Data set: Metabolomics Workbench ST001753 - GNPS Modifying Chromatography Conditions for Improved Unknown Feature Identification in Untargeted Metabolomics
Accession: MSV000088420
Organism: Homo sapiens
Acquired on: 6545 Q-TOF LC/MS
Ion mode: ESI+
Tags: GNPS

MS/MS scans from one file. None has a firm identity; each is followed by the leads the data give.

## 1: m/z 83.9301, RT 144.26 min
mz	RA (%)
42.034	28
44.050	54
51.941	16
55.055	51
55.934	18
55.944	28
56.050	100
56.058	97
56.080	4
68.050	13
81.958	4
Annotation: Mass differences fit CO to 55.934. Formula: undetermined. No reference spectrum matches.

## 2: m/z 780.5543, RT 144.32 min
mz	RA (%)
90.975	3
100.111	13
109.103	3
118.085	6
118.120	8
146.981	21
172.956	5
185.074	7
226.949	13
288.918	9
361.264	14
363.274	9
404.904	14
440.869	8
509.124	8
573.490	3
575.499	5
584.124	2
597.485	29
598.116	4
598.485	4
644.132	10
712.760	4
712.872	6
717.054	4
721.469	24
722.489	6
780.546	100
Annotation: Tentative composition C44H79NO8P+.

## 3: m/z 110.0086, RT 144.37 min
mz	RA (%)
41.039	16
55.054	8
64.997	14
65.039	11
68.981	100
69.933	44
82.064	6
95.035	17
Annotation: Reads as inorganic or metal-containing ion.

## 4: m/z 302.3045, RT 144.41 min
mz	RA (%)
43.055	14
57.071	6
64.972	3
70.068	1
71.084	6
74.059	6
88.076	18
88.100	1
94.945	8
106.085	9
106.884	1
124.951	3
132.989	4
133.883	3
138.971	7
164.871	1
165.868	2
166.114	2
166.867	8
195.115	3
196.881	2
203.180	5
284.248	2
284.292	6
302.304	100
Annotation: Ion formula C18H40NO2+; adduct and structure open.

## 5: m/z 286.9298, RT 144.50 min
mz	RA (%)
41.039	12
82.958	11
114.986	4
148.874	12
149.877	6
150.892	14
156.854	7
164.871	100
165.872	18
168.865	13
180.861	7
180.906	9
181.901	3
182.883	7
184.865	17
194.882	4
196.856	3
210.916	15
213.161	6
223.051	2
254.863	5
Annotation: Reads as inorganic or metal-containing ion.

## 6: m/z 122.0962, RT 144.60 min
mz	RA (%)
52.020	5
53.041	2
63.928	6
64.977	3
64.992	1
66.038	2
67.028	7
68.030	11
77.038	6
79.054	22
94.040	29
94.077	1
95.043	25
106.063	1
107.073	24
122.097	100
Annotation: Likely formula C8H11N ([M+H]+, ion C8H12N+).

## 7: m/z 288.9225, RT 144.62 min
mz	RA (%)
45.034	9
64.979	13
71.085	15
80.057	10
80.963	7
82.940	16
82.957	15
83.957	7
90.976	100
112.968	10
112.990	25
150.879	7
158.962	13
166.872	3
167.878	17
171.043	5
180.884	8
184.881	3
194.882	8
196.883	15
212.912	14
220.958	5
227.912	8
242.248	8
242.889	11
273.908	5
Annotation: Low-mass fragments fit 71.085 C5H11+, 45.034 C2H5O+. Formula: undetermined. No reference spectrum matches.

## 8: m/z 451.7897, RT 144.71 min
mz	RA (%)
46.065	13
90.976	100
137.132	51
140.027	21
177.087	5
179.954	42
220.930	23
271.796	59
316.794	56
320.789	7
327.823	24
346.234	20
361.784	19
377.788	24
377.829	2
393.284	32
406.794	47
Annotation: Mass differences fit C2H2O3 to 377.788. Low-mass fragments fit 137.132 C10H17+, 46.065 C2H8N+. Formula: undetermined. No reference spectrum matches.

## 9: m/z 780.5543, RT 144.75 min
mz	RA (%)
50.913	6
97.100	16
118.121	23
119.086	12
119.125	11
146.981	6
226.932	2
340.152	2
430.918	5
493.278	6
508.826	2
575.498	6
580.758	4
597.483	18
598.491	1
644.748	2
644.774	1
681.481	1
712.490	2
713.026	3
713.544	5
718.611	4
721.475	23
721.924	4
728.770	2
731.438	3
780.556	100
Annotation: Low-mass fragments fit 119.086 C9H11+, 118.121 C6H16NO+, 97.100 C7H13+. Formula: undetermined. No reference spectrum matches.

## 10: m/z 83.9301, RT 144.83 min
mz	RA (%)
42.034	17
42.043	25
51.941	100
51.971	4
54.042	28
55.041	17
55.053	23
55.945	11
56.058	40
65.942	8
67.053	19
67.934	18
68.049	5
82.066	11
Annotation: Formula: undetermined. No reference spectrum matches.

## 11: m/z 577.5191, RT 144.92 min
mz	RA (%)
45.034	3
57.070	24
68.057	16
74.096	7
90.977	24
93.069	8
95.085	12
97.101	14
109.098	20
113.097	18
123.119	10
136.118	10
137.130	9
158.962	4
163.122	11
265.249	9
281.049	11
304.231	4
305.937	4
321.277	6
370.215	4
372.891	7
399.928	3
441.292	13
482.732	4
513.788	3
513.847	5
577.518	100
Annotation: Tentative composition C37H69O4+. This scan alone may not settle the call.

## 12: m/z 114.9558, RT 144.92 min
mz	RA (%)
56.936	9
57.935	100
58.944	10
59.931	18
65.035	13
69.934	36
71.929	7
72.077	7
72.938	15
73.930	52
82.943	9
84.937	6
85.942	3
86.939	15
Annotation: Reads as inorganic or metal-containing ion.

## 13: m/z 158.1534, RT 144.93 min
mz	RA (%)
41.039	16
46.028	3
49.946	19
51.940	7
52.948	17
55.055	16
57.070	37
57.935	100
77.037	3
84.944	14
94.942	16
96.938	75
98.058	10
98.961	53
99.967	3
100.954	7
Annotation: Tentative composition C9H20NO+. The call may need more than this one scan. Much of the strong signal is not assigned to this ion.

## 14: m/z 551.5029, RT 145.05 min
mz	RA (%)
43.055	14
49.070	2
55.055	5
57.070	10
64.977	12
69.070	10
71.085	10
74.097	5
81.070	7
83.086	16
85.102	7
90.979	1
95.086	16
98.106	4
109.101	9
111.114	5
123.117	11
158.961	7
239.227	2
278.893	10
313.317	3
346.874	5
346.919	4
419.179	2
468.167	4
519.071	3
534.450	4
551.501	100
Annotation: Tentative composition C35H67O4+.
Peak assignments: 55.055 = C4H7+; 57.070 = C4H9+; 69.070 = C5H9+; 71.085 = C5H11+; 81.070 = C6H9+; 83.086 = C6H11+; 95.086 = C7H11+; 109.101 = C8H13+; 123.117 = C9H15+; 551.501 = C35H67O4+ precursor

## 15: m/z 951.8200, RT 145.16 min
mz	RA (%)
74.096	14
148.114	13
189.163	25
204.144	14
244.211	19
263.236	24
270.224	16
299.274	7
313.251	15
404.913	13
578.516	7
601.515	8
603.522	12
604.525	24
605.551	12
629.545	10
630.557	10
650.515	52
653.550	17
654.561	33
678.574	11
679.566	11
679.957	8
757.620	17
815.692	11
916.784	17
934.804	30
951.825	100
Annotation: Mass differences fit H2O + NH3 to 916.784. Low-mass fragments fit 74.096 C4H12N+. Formula: undetermined. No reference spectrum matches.

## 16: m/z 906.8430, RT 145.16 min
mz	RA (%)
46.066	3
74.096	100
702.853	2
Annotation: Tentative composition C57H112NO6+.

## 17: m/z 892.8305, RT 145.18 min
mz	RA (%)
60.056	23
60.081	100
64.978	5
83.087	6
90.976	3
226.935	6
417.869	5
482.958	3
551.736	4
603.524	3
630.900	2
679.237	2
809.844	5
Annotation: Tentative composition C56H110NO6+.

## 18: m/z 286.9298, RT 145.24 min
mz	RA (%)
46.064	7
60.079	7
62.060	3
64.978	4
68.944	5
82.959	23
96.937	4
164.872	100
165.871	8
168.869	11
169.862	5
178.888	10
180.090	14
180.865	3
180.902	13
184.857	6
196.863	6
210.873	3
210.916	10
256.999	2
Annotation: Reads as inorganic or metal-containing ion.

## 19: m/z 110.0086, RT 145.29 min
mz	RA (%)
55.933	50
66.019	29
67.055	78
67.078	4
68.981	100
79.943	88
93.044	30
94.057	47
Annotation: Mass differences fit CO2 to 66.019. Formula: undetermined. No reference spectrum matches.
